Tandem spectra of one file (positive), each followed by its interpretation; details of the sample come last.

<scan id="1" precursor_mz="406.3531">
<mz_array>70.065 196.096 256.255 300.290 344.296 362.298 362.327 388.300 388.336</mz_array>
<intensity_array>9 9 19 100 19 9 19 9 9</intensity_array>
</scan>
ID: Low-mass fragments fit 70.065 C4H8N+. Formula: undetermined. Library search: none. Observed at 82 s.

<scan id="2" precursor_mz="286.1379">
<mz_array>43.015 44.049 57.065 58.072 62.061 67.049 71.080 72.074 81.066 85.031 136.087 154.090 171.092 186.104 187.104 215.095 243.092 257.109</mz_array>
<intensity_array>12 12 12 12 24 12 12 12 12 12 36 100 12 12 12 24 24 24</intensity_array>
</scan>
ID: Low-mass fragments fit 62.061 C2H8NO+, 44.049 C2H6N+. Formula: undetermined. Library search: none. The spectrum may be mixed. Observed at 83 s.

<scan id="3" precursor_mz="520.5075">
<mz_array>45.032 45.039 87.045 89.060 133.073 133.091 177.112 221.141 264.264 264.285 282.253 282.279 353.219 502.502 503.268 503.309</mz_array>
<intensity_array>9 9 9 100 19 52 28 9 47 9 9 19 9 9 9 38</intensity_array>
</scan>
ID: Low-mass fragments fit 89.060 C4H9O2+, 87.045 C4H7O2+, 45.032 C2H5O+. Formula: undetermined. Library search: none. The spectrum may be mixed. Observed at 83 s.

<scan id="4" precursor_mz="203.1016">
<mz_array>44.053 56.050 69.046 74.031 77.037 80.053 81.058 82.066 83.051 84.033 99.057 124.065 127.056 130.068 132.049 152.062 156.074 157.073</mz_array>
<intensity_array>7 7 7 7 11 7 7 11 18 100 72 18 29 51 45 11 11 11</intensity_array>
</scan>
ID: Low-mass fragments fit 82.066 C5H8N+, 56.050 C3H6N+. Formula: undetermined. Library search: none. Observed at 84 s.

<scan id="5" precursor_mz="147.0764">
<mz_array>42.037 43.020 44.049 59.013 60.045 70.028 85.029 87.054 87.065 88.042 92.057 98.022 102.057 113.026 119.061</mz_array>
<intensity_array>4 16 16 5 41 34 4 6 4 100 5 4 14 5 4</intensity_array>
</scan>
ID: Likely formula C5H10N2O3 ([M+H]+, ion C5H11N2O3+). Much of the strong signal is not assigned to this ion. Observed at 85 s.

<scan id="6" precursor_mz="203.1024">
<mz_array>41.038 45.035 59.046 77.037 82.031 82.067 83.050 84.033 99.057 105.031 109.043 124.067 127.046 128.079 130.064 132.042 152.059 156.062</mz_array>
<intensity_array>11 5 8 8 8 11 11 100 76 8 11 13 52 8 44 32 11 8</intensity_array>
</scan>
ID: Low-mass fragments fit 83.050 C5H7O+, 41.038 C3H5+. Formula: undetermined. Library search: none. Observed at 85 s.

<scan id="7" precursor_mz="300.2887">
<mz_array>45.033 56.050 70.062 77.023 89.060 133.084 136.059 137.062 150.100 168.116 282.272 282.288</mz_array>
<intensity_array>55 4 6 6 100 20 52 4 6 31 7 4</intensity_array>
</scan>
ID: Best ion formula, uncertain: C18H38NO2+. (p = 0.70). Observed at 85 s.
Peaks:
  45.033 C2H5O+
  56.050 C3H6N+

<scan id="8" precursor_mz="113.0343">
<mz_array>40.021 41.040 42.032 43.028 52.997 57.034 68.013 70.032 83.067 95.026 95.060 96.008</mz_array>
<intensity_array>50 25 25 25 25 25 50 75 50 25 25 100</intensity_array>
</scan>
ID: Precursor loses NH3 to 96.008, CH3NO to 68.013. Low-mass fragments fit 96.008 C4H2NO2+, 68.013 C3H2NO+, 57.034 C3H5O+. Formula: undetermined. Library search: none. Observed at 86 s.

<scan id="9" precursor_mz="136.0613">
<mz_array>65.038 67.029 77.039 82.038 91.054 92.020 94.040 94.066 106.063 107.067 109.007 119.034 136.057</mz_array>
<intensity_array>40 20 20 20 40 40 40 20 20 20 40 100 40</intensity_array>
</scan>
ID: Ion formula C5H6N5+; adduct and structure open. A better scan would help confirm this. Observed at 86 s.

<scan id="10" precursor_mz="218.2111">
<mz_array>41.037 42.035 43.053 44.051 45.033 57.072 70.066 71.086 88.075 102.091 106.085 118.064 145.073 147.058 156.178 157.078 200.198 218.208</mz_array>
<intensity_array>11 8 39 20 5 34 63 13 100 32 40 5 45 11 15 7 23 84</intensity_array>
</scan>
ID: Low-mass fragments fit 106.085 C4H12NO2+, 88.075 C4H10NO+, 71.086 C5H11+, 45.033 C2H5O+, 43.053 C3H7+. Formula: undetermined. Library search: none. Observed at 86 s.

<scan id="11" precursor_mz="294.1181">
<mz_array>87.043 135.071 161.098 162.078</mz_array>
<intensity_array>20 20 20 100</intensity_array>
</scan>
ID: Best ion formula, uncertain: C12H16N5O4+. A better scan would help confirm this. (p = 0.69). Observed at 86 s.
Structure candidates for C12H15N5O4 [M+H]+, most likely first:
  C=Cc1nc2c(N)ncnc2n1C1OC(CO)C(O)C1O 0.11
  other 0.89

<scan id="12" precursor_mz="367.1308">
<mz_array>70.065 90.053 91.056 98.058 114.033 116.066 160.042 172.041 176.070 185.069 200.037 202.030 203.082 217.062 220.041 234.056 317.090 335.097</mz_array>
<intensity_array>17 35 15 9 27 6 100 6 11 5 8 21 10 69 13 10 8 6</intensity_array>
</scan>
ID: Likely formula C17H22N2O5S ([M+H]+, ion C17H23N2O5S+). A better scan would help confirm this. (p = 0.74). Observed at 86 s.
Structure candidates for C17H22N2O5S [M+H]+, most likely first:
  COC(=O)C(NC(=O)Cc1ccccc1)C1NC(C(=O)O)C(C)(C)S1 0.34
  other 0.66
Peaks:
  70.065 C4H8N+
  160.042 C6H10NO2S+
  172.041 C7H10NO2S+
  176.070 C10H10NO2+
  200.037 C8H10NO3S+
  203.082 C11H11N2O2+
  217.062 C11H9N2O3+
  220.041 C11H10NO2S+
  234.056 C12H12NO2S+

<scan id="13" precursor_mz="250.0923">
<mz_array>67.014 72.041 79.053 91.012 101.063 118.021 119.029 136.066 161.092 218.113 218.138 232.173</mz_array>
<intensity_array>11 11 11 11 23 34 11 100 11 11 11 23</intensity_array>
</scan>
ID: Best ion formula, uncertain: C10H12N5O3+. A better scan would help confirm this. Much of the strong signal is not assigned to this ion. The spectrum may be mixed. Observed at 87 s.

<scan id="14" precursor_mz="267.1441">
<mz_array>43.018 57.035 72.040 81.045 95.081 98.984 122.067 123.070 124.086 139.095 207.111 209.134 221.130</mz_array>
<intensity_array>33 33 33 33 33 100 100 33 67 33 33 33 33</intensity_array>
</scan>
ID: Best ion formula, uncertain: C12H19N4O3+. A better scan would help confirm this. Much of the strong signal is not assigned to this ion. The spectrum may be mixed. Observed at 87 s.

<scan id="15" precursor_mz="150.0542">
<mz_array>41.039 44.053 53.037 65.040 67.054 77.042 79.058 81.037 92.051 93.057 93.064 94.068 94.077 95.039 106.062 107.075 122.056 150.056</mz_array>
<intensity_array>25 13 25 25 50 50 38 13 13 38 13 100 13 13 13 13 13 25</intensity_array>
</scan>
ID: Ion formula C8H8NO2+; adduct and structure open. A better scan would help confirm this. Much of the strong signal is not assigned to this ion. Observed at 87 s.

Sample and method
Sample origin: Homo sapiens
MS platform: ABI Sciex 6600 TripleTOF
Material: Cultured cells
Genotype: circLARP2 knockout
Strain: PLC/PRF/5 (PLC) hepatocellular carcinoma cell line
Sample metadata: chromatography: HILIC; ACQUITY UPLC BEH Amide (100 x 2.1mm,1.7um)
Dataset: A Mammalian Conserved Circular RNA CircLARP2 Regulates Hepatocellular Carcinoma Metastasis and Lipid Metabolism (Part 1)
